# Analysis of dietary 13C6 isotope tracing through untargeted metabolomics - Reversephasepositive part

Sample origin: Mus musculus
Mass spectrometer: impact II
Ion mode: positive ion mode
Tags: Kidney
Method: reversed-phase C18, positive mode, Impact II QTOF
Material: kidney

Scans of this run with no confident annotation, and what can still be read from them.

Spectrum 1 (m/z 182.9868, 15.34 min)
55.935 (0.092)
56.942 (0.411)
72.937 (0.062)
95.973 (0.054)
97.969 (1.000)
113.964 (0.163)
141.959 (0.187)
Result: Reads as inorganic or metal-containing ion. Confidence 0.80.

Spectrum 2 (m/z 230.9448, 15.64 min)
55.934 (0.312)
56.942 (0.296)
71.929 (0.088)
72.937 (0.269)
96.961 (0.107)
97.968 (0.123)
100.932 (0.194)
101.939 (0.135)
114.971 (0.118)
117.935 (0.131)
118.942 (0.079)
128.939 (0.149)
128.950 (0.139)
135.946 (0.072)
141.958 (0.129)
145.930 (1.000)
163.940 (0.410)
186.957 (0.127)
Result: Reads as inorganic or metal-containing ion. Confidence 0.80.

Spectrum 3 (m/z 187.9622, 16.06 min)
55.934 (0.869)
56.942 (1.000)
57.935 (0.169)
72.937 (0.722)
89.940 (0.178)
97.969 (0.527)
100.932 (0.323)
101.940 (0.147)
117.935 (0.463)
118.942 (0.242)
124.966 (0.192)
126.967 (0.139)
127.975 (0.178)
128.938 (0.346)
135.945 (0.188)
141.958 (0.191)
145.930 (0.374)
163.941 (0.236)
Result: Reads as inorganic or metal-containing ion. Confidence 0.65.
